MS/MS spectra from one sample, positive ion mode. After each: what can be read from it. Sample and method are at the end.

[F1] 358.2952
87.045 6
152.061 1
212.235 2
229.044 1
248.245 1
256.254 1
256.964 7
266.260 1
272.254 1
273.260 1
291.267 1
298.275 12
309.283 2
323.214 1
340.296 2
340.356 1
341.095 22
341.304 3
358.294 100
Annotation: Best ion formula, uncertain: C20H40NO4+. Observed at 2.9 min.

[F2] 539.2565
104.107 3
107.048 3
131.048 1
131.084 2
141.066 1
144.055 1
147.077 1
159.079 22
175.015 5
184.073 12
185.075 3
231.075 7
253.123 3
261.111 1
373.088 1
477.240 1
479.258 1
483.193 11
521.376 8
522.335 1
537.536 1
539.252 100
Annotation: Precursor loses C4H8 to 483.193. Low-mass fragments fit 131.084 C10H11+, 104.107 C5H14NO+. Formula: undetermined. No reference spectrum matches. Observed at 2.9 min.

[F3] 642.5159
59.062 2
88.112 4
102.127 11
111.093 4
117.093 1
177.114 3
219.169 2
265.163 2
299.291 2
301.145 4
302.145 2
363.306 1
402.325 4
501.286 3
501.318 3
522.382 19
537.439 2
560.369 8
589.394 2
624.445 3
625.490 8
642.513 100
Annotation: Precursor loses NH3 to 625.490. Low-mass fragments fit 102.127 C6H16N+, 88.112 C5H14N+. Formula: undetermined. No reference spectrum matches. Observed at 2.9 min.

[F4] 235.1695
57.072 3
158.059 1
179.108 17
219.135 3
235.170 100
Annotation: C15H23O2+; most likely C15H22O2 as [M+H]+. No structure assigned. Observed at 2.9 min.

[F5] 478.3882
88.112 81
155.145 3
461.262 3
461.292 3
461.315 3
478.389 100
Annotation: Best ion formula, uncertain: C29H52NO4+. A better scan would help confirm this. Estimated probability 0.86. Observed at 2.9 min.
Annotated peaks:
  478.389 C29H52NO4+ (precursor)
  88.112 C5H14N+

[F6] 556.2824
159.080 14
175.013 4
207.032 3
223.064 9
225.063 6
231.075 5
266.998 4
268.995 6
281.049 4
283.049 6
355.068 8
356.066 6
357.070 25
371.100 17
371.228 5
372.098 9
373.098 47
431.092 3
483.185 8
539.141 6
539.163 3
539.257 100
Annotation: Precursor loses NH3 to 539.257. Candidate ion formulas, none certain: C30H42N3O5S+ 0.21. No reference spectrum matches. Observed at 3.0 min.

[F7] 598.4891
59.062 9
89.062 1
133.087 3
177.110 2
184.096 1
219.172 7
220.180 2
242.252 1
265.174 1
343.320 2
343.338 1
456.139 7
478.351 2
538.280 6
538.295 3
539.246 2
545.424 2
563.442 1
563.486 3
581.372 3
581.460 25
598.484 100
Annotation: The ion is C31H68NO9+. A better scan would help confirm this. Observed at 3.0 min.

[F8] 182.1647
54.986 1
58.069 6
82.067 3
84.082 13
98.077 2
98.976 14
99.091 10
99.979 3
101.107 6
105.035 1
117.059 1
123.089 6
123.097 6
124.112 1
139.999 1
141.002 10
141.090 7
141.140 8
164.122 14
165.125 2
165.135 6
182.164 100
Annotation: Best ion formula, uncertain: C10H20N3+. The call may need more than this one scan. Observed at 3.0 min.

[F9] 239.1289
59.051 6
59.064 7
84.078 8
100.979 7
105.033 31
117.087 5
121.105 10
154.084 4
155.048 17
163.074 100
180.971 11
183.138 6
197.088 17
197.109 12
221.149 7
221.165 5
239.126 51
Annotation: Candidate ion formulas, none certain: C13H19O4+ 0.12. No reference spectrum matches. Observed at 3.0 min.

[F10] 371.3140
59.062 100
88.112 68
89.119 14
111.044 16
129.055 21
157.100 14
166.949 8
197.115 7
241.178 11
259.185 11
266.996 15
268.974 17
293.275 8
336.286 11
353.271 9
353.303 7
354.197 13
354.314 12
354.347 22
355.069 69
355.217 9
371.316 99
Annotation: Best ion formula, uncertain: C22H43O4+. A better scan would help confirm this. Observed at 3.0 min.

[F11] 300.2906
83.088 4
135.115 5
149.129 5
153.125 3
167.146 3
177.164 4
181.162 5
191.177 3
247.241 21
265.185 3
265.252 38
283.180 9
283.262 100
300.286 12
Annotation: Best ion formula, uncertain: C18H38NO2+. Another ion of the same compound would help confirm this. Estimated probability 0.78. Observed at 3.1 min.
Annotated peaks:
  300.286 C18H38NO2+ (precursor)
  283.262 C18H35O2+ (loss of NH3)
  265.252 C18H33O+ (loss of H2O + NH3)
  247.241 C18H31+ (loss of 2 H2O + NH3)

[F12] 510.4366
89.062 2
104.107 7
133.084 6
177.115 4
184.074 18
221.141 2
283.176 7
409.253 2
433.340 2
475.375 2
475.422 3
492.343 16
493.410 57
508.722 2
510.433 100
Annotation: Precursor loses NH3 to 493.410. Low-mass fragments fit 104.107 C5H14NO+. Formula: undetermined. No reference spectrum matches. Observed at 3.1 min.

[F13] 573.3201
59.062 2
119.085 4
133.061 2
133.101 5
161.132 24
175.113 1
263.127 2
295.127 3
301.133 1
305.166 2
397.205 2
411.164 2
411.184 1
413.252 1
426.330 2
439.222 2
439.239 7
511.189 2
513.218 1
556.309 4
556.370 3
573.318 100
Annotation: Best ion formula, uncertain: C36H45O6+. Estimated probability 0.52. Observed at 3.1 min.
Annotated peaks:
  573.318 C36H45O6+ (precursor)
  439.239 C34H31+
  263.127 C15H19O4+
  161.132 C12H17+
  133.101 C10H13+
  119.085 C9H11+

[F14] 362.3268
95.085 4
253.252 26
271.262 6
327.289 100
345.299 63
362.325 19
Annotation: Probably MG 17:0, C20H40O4, as [M+NH4]+. Estimated probability 0.83. Observed at 3.1 min.
Annotated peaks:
  362.325 C20H44NO4+ (precursor)
  345.299 C20H41O4+ (loss of NH3)
  327.289 C20H39O3+ (loss of H2O + NH3)
  271.262 C17H35O2+ (loss of C3H9NO2)
  253.252 C17H33O+
  95.085 C7H11+

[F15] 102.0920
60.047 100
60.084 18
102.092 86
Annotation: Best ion formula, uncertain: C5H12NO+. Observed at 3.1 min.

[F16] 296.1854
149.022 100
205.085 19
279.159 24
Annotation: [M+NH4]+ of C16H22O4; probably Dibutyl phthalate, CCCCOC(=O)c1ccccc1C(=O)OCCCC or a near isomer. Likely class: Benzene and substituted derivatives. Estimated probability 0.90. Observed at 3.2 min.
Ranked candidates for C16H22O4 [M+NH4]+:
  45% Dibutyl phthalate, CCCCOC(=O)c1ccccc1C(=O)OCCCC
  3% Diisobutyl phthalate, CC(C)COC(=O)c1ccccc1C(=O)OCC(C)C
  52% something else
Annotated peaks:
  279.159 C16H23O4+ (loss of NH3)
  149.022 C8H5O3+

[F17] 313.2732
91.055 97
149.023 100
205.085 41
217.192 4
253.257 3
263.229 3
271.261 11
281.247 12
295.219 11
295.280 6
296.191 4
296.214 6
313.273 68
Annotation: Precursor loses CH4O to 281.247, C2H2O to 271.261. Low-mass fragments fit 91.055 C7H7+. Often a marker: 91.055 (benzyl or tropylium); isomers are possible. Formula: undetermined. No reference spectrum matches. Observed at 3.2 min.

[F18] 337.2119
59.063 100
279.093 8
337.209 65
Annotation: The ion is C18H29N2O4+. Another ion of the same compound would help confirm this. Much of the strong signal is not assigned to this ion. Observed at 3.2 min.

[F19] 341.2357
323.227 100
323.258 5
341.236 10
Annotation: Likely calcium adduct ion: CaC18H37O3+. Estimated probability 0.53. Observed at 3.2 min.

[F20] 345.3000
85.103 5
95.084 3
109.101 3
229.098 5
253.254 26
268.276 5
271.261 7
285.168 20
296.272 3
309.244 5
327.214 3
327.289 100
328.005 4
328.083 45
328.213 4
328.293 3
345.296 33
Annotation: A weak lead: MG 17:0, C20H40O4, [M+H]+. Estimated probability 0.53. Observed at 3.3 min.
Annotated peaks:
  345.296 C20H41O4+ (precursor)
  327.289 C20H39O3+ (loss of H2O)
  271.261 C17H35O2+ (loss of C3H6O2)

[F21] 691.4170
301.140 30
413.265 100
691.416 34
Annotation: Best ion formula, uncertain: C40H60NaO8+. Estimated probability 0.82. Observed at 3.3 min.
Annotated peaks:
  691.416 C40H60NaO8+ (precursor)
  301.140 C16H22NaO4+

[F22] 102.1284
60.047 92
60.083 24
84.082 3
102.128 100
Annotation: Best ion formula, uncertain: C6H16N+. Observed at 3.4 min.

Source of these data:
Method: positive mode
Run type: pooled QC
Title: Metabolomics Workbench ST000753 - GNPS - Comparison of the metabolome and lipidome of wild type and mdx/mTR mice
Keywords: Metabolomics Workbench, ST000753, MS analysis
